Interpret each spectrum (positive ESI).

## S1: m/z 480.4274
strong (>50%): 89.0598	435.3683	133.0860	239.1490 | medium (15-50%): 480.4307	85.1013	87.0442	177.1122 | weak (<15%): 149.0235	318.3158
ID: [M+NH4]+ of C26H54O6; a weak lead is 2-[2-[2-[2-(2-hexadecoxyethoxy)ethoxy]ethoxy]ethoxy]ethanol, CCCCCCCCCCCCCCCCOCCOCCOCCOCCOCCO or something close to it. (p = 0.56). Retention time: 5.7 min.
Peaks: 85.1013: C6H13+; 87.0442: C4H7O2+; 239.1490: C10H23O6+; 435.3683: C24H51O6+ loss of C2H7N; 480.4307: precursor
Chance of each structure for C26H54O6 [M+NH4]+: 2-[2-[2-[2-(2-hexadecoxyethoxy)ethoxy]ethoxy]ethoxy]ethanol, CCCCCCCCCCCCCCCCOCCOCCOCCOCCOCCO 0.56; not listed 0.44

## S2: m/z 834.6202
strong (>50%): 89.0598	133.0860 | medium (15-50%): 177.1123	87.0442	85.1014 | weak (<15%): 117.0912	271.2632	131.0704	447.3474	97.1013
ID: [M+NH4]+ of C41H84O15; a weak lead is CCCCCCCCCCCCCOCCOCCOCCOCCOCCOCCOCCOCCOCCOCCOCCOCCOCCOCCO or something close to it. (p = 0.51). Retention time: 5.6 min.
Peaks: 85.1014: C6H13+; 87.0442: C4H7O2+; 89.0598: C4H9O2+; 97.1013: C7H13+; 117.0912: C6H13O2+; 131.0704: C6H11O3+; 133.0860: C6H13O3+; 177.1123: C8H17O4+; 271.2632: C17H35O2+; 447.3474: C28H47O4+
Chance of each structure for C41H84O15 [M+NH4]+: CCCCCCCCCCCCCOCCOCCOCCOCCOCCOCCOCCOCCOCCOCCOCCOCCOCCOCCO 0.37; CC(C)CCCCCCCCCCOCCOCCOCCOCCOCCOCCOCCOCCOCCOCCOCCOCCOCCOCCO 0.05; not listed 0.58

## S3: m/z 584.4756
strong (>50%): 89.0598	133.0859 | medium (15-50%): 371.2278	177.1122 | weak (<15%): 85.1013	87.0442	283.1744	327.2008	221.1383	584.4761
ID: [M+NH4]+ of C30H62O9; a weak lead is CCCCCCCCCCCCCCOCCOCCOCCOCCOCCOCCOCCOCCO or something close to it. (p = 0.64). Retention time: 5.7 min.
Peaks: 85.1013: C6H13+; 87.0442: C4H7O2+; 89.0598: C4H9O2+; 133.0859: C6H13O3+; 177.1122: C8H17O4+; 283.1744: C12H27O7+; 371.2278: C16H35O9+; 584.4761: precursor
Chance of each structure for C30H62O9 [M+NH4]+: CCCCCCCCCCCCCCOCCOCCOCCOCCOCCOCCOCCOCCO 0.64; not listed 0.36

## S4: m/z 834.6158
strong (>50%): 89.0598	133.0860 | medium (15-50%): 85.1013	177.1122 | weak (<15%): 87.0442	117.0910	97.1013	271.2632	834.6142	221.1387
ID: [M+NH4]+ of C41H84O15; a weak lead is CCCCCCCCCCCCCOCCOCCOCCOCCOCCOCCOCCOCCOCCOCCOCCOCCOCCOCCO or something close to it. Class: Organooxygen compounds. (p = 0.51). Retention time: 5.6 min.
Peaks: 85.1013: C6H13+; 87.0442: C4H7O2+; 89.0598: C4H9O2+; 97.1013: C7H13+; 117.0910: C6H13O2+; 133.0860: C6H13O3+; 177.1122: C8H17O4+; 271.2632: C17H35O2+; 834.6142: precursor
Chance of each structure for C41H84O15 [M+NH4]+: CCCCCCCCCCCCCOCCOCCOCCOCCOCCOCCOCCOCCOCCOCCOCCOCCOCCOCCO 0.37; CC(C)CCCCCCCCCCOCCOCCOCCOCCOCCOCCOCCOCCOCCOCCOCCOCCOCCOCCO 0.05; not listed 0.58

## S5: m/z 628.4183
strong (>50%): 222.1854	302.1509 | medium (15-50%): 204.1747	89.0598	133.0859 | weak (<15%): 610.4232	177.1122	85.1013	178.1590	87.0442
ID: Small ions: 89.0598 C4H9O2+, 85.1013 C6H13+. Commonly read as 89.0598 (polyethylene glycol unit), though other structures fit. Candidate ion formulas, none certain: C30H63NO10P+ (score 0.17, explains 91%). Retention time: 5.7 min.

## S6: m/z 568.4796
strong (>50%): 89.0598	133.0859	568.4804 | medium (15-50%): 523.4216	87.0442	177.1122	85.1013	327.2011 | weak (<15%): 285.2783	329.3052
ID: [M+NH4]+ of C30H62O8; a weak lead is CCCCCCCCCCCCCCCCOCCOCCOCCOCCOCCOCCOCCO or something close to it. Class: Organooxygen compounds. This scan alone may not settle the call. (p = 0.59). Retention time: 5.7 min.
Peaks: 85.1013: C6H13+; 87.0442: C4H7O2+; 285.2783: C18H37O2+; 327.2011: C14H31O8+; 523.4216: C28H59O8+ loss of C2H7N; 568.4804: precursor
Chance of each structure for C30H62O8 [M+NH4]+: CCCCCCCCCCCCCCCCOCCOCCOCCOCCOCCOCCOCCO 0.59; not listed 0.41

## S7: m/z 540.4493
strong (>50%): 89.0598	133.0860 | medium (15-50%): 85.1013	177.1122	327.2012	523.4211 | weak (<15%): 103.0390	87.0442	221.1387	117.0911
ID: [M+NH4]+ of C28H58O8; a weak lead is CCCCCCCCCCCCCCOCCOCCOCCOCCOCCOCCOCCO or something close to it. (p = 0.52). Retention time: 5.6 min.
Peaks: 85.1013: C6H13+; 87.0442: C4H7O2+; 103.0390: C4H7O3+; 117.0911: C6H13O2+; 327.2012: C14H31O8+; 523.4211: C28H59O8+ loss of NH3
Chance of each structure for C28H58O8 [M+NH4]+: CCCCCCCCCCCCCCOCCOCCOCCOCCOCCOCCOCCO 0.52; not listed 0.48

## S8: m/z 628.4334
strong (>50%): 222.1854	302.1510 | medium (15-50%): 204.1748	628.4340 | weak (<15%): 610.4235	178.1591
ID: Candidate ion formulas, none certain: C36H58N3O6+ (score 0.30, explains 100%); C41H58NO4+ (score 0.20, explains 96%). Retention time: 5.8 min.

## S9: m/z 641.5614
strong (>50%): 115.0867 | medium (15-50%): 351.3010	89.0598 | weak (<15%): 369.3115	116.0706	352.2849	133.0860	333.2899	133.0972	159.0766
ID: Small ions: 116.0706 C5H10NO2+, 115.0867 C5H11N2O+, 89.0598 C4H9O2+. Commonly read as 89.0598 (polyethylene glycol unit), though other structures fit. Candidate ion formulas, none certain: C41H73N2O3+ (score 0.31, explains 95%). Retention time: 5.6 min.

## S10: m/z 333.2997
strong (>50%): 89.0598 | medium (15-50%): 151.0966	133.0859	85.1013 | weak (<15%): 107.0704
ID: [M+H]+ of C19H40O4; a weak lead is 2-[2-(2-tridecoxyethoxy)ethoxy]ethanol, CCCCCCCCCCCCCOCCOCCOCCO or something close to it. Class: Organooxygen compounds. (p = 0.62). Retention time: 5.6 min.
Peaks: 85.1013: C6H13+; 107.0704: C4H11O3+; 151.0966: C6H15O4+
Chance of each structure for C19H40O4 [M+H]+: 2-[2-(2-tridecoxyethoxy)ethoxy]ethanol, CCCCCCCCCCCCCOCCOCCOCCO 0.62; 2-[2-[2-(11-methyldodecoxy)ethoxy]ethoxy]ethanol, CC(C)CCCCCCCCCCOCCOCCOCCO 0.04; not listed 0.34

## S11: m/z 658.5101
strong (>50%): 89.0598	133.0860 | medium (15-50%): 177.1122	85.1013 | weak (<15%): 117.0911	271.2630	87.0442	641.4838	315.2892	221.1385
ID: [M+NH4]+ of C33H68O11; a weak lead is C13-Alcohol-10-ethoxylate, CCCCCCCCCCCCCOCCOCCOCCOCCOCCOCCOCCOCCOCCOCCO or something close to it. (p = 0.52). Retention time: 5.6 min.
Peaks: 85.1013: C6H13+; 87.0442: C4H7O2+; 89.0598: C4H9O2+; 117.0911: C6H13O2+; 133.0860: C6H13O3+; 177.1122: C8H17O4+; 221.1385: C10H21O5+; 271.2630: C17H35O2+; 315.2892: C19H39O3+; 641.4838: C33H69O11+ loss of NH3
Chance of each structure for C33H68O11 [M+NH4]+: C13-Alcohol-10-ethoxylate, CCCCCCCCCCCCCOCCOCCOCCOCCOCCOCCOCCOCCOCCOCCO 0.41; CC(C)CCCCCCCCCCOCCOCCOCCOCCOCCOCCOCCOCCOCCOCCO 0.05; not listed 0.54

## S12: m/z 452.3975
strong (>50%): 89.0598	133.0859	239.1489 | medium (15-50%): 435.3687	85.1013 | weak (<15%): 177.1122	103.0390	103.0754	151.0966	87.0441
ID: [M+NH4]+ of C24H50O6; probably CCCCCCCCCCCCCCOCCOCCOCCOCCOCCO or a near isomer. (p = 0.72). Retention time: 5.6 min.
Peaks: 85.1013: C6H13+; 87.0441: C4H7O2+; 103.0390: C4H7O3+; 103.0754: C5H11O2+; 151.0966: C6H15O4+; 239.1489: C10H23O6+; 435.3687: C24H51O6+ loss of NH3
Chance of each structure for C24H50O6 [M+NH4]+: CCCCCCCCCCCCCCOCCOCCOCCOCCOCCO 0.72; not listed 0.28

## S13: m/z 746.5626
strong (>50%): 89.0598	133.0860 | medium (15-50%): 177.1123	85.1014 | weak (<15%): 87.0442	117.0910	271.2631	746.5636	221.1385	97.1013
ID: [M+NH4]+ of C37H76O13; a weak lead is CCCCCCCCCCCCCOCCOCCOCCOCCOCCOCCOCCOCCOCCOCCOCCOCCO or something close to it. (p = 0.51). Retention time: 5.6 min.
Peaks: 85.1014: C6H13+; 87.0442: C4H7O2+; 89.0598: C4H9O2+; 117.0910: C6H13O2+; 133.0860: C6H13O3+; 177.1123: C8H17O4+; 271.2631: C17H35O2+; 746.5636: precursor
Chance of each structure for C37H76O13 [M+NH4]+: CCCCCCCCCCCCCOCCOCCOCCOCCOCCOCCOCCOCCOCCOCCOCCOCCO 0.37; CC(C)CCCCCCCCCCOCCOCCOCCOCCOCCOCCOCCOCCOCCOCCOCCOCCO 0.04; not listed 0.59

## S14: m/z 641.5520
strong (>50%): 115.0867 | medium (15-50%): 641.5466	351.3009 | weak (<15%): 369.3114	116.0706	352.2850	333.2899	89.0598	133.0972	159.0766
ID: Small ions: 116.0706 C5H10NO2+, 115.0867 C5H11N2O+. Retention time: 5.6 min.

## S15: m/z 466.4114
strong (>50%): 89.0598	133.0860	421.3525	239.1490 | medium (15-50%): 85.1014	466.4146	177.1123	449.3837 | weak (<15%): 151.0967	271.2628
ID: [M+NH4]+ of C25H52O6; a weak lead is CCCCCCCCCCCCCCCOCCOCCOCCOCCOCCO or something close to it. (p = 0.52). Retention time: 5.6 min.
Peaks: 85.1014: C6H13+; 151.0967: C6H15O4+; 239.1490: C10H23O6+; 421.3525: C23H49O6+ loss of C2H7N; 449.3837: C25H53O6+ loss of NH3; 466.4146: precursor
Chance of each structure for C25H52O6 [M+NH4]+: CCCCCCCCCCCCCCCOCCOCCOCCOCCOCCO 0.22; not listed 0.78

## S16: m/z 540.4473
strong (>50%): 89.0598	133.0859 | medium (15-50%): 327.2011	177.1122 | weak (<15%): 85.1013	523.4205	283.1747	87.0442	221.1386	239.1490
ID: [M+NH4]+ of C28H58O8; a weak lead is CCCCCCCCCCCCCCOCCOCCOCCOCCOCCOCCOCCO or something close to it. Class: Organooxygen compounds. (p = 0.60). Retention time: 5.7 min.
Peaks: 85.1013: C6H13+; 327.2011: C14H31O8+; 523.4205: C28H59O8+ loss of NH3
Chance of each structure for C28H58O8 [M+NH4]+: CCCCCCCCCCCCCCOCCOCCOCCOCCOCCOCCOCCO 0.60; not listed 0.40

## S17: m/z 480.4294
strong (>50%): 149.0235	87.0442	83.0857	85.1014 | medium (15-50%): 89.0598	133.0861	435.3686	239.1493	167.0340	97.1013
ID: Small ions: 97.1013 C7H13+, 89.0598 C4H9O2+, 87.0442 C4H7O2+, 85.1014 C6H13+, 83.0857 C6H11+. Commonly read as 89.0598 (polyethylene glycol unit), though other structures fit. Retention time: 5.8 min.

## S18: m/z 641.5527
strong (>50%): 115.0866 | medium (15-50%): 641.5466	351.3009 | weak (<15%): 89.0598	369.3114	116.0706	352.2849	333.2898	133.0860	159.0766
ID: Small ions: 116.0706 C5H10NO2+, 115.0866 C5H11N2O+, 89.0598 C4H9O2+. Retention time: 5.6 min.

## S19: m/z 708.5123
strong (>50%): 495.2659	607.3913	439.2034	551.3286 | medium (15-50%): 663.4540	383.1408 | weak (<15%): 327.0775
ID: Best ion formula, uncertain: C37H75NO9P+. This scan alone may not settle the call. Some main peaks are unassigned, so the spectrum may be mixed. Retention time: 5.7 min.

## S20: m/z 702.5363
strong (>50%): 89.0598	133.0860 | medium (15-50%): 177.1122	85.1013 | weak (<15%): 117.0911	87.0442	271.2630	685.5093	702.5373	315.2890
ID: Likely formula C35H72O12 ([M+NH4]+, ion C35H76NO12+). (p = 0.80). Retention time: 5.6 min.
Peaks: 85.1013: C6H13+; 87.0442: C4H7O2+; 89.0598: C4H9O2+; 117.0911: C6H13O2+; 133.0860: C6H13O3+; 177.1122: C8H17O4+; 271.2630: C17H35O2+; 315.2890: C19H39O3+; 685.5093: C35H73O12+ loss of NH3; 702.5373: precursor
Chance of each structure for C35H72O12 [M+NH4]+: CCCCCCCCCCCCCOCCOCCOCCOCCOCCOCCOCCOCCOCCOCCOCCO 0.47; CC(C)CCCCCCCCCCOCCOCCOCCOCCOCCOCCOCCOCCOCCOCCOCCO 0.04; not listed 0.49

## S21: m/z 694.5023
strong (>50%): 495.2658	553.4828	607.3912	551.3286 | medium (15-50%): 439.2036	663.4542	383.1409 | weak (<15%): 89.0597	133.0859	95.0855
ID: Ion formula C36H73NO9P+; adduct and structure open. This scan alone may not settle the call. Some main peaks are unassigned, so the spectrum may be mixed. Retention time: 5.8 min.

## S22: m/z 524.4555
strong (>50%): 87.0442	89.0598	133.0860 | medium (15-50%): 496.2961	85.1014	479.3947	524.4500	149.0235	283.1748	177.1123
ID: Likely formula C28H58O7 ([M+NH4]+, ion C28H62NO7+). (p = 0.82). Retention time: 5.8 min.
Peaks: 85.1014: C6H13+; 87.0442: C4H7O2+; 283.1748: C12H27O7+; 479.3947: C26H55O7+ loss of C2H7N; 524.4500: precursor
Chance of each structure for C28H58O7 [M+NH4]+: CCCCCCCCCCCCCCCCOCCOCCOCCOCCOCCOCCO 0.50; not listed 0.50

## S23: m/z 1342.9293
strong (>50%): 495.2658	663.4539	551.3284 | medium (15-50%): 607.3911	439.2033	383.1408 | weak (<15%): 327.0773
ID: [2M+NH4]+ of C42H63O4P, probably Tris(2,4-di-tert-butylphenyl)phosphate, CC(C)(C)c1ccc(OP(=O)(Oc2ccc(C(C)(C)C)cc2C(C)(C)C)Oc2ccc(C(C)(C)C)cc2C(C)(C)C)c(C(C)(C)C)c1. Another ion of the same compound would help confirm this. (p = 0.74). Retention time: 5.8 min.

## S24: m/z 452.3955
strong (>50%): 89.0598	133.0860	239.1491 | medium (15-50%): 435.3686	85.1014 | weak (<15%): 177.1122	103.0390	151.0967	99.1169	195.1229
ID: [M+NH4]+ of C24H50O6; probably CCCCCCCCCCCCCCOCCOCCOCCOCCOCCO or a near isomer. (p = 0.73). Retention time: 5.6 min.
Peaks: 85.1014: C6H13+; 99.1169: C7H15+; 103.0390: C4H7O3+; 151.0967: C6H15O4+; 195.1229: C8H19O5+; 239.1491: C10H23O6+; 435.3686: C24H51O6+ loss of NH3
Chance of each structure for C24H50O6 [M+NH4]+: CCCCCCCCCCCCCCOCCOCCOCCOCCOCCO 0.73; not listed 0.27

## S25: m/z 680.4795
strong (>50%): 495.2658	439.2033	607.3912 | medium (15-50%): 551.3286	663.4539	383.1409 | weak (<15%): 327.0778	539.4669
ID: [M+NH4]+ of C42H63O4P, probably Tris(2,4-di-tert-butylphenyl)phosphate, CC(C)(C)c1ccc(OP(=O)(Oc2ccc(C(C)(C)C)cc2C(C)(C)C)Oc2ccc(C(C)(C)C)cc2C(C)(C)C)c(C(C)(C)C)c1. (p = 0.84). Retention time: 5.7 min.
Peaks: 327.0778: C18H16O4P+; 383.1409: C22H24O4P+; 439.2033: C26H32O4P+; 495.2658: C30H40O4P+; 551.3286: C34H48O4P+; 607.3912: C38H56O4P+ loss of C4H11N; 663.4539: C42H64O4P+ loss of NH3
Chance of each structure for C42H63O4P [M+NH4]+: Tris(2,4-di-tert-butylphenyl)phosphate, CC(C)(C)c1ccc(OP(=O)(Oc2ccc(C(C)(C)C)cc2C(C)(C)C)Oc2ccc(C(C)(C)C)cc2C(C)(C)C)c(C(C)(C)C)c1 0.84; not listed 0.16

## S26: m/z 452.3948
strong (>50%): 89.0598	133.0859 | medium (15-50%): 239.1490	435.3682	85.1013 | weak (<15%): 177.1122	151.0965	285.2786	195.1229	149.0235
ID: [M+NH4]+ of C24H50O6; a weak lead is CCCCCCCCCCCCCCOCCOCCOCCOCCOCCO or something close to it. (p = 0.54). Retention time: 5.7 min.
Peaks: 85.1013: C6H13+; 151.0965: C6H15O4+; 239.1490: C10H23O6+; 435.3682: C24H51O6+ loss of NH3
Chance of each structure for C24H50O6 [M+NH4]+: CCCCCCCCCCCCCCOCCOCCOCCOCCOCCO 0.54; not listed 0.46

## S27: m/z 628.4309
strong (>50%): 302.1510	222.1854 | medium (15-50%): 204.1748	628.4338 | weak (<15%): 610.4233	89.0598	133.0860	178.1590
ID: Candidate ion formulas, none certain: C34H63NO7P+ (score 0.67, explains 100%); C36H58N3O6+ (score 0.25, explains 100%). Top candidate: [M+H]+ of C34H62NO7P. Assuming C34H63NO7P+: peaks explained: 610.4233 C34H61NO6P+, 302.1510 C14H25NO4P+, 222.1854 C14H24NO+, 204.1748 C14H22N+, 178.1590 C12H20N+. Retention time: 5.7 min.

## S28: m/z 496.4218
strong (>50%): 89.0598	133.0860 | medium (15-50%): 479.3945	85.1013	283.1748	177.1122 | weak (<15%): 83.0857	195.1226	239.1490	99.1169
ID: Likely formula C26H54O7 ([M+NH4]+, ion C26H58NO7+). This scan alone may not settle the call. (p = 0.85). Retention time: 5.6 min.
Peaks: 83.0857: C6H11+; 85.1013: C6H13+; 99.1169: C7H15+; 195.1226: C8H19O5+; 239.1490: C10H23O6+; 283.1748: C12H27O7+; 479.3945: C26H55O7+ loss of NH3
Chance of each structure for C26H54O7 [M+NH4]+: 3,6,9,12,15,18-Hexaoxadotriacontan-1-ol, CCCCCCCCCCCCCCOCCOCCOCCOCCOCCOCCO 0.28; CCCCCCCCCCCCC(C)OCCOCCOCCOCCOCCOCCO (in silico) 0.05; not listed 0.67

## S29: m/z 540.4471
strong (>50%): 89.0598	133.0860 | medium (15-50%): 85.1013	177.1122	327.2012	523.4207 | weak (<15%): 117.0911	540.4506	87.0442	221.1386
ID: [M+NH4]+ of C28H58O8; a weak lead is CCCCCCCCCCCCCCOCCOCCOCCOCCOCCOCCOCCO or something close to it. (p = 0.58). Retention time: 5.6 min.
Peaks: 85.1013: C6H13+; 87.0442: C4H7O2+; 117.0911: C6H13O2+; 327.2012: C14H31O8+; 523.4207: C28H59O8+ loss of NH3; 540.4506: precursor
Chance of each structure for C28H58O8 [M+NH4]+: CCCCCCCCCCCCCCOCCOCCOCCOCCOCCOCCOCCO 0.58; not listed 0.42

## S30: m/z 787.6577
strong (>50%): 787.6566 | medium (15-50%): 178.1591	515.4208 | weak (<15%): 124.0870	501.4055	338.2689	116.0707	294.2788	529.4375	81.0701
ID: Small ions: 116.0707 C5H10NO2+, 81.0701 C6H9+. Retention time: 5.8 min.

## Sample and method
Species: Amycolatopsis
Mass spectrometer: Q-Exactive
Preparation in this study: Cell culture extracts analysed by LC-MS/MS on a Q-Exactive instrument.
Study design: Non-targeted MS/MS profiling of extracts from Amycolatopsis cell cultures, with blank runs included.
Method: Q-Exactive LC-MS/MS
Material: cell culture extract
Study: Amycolatopsis Extracts
Keywords: Amycolatopsis, LC-MS/MS, extracts
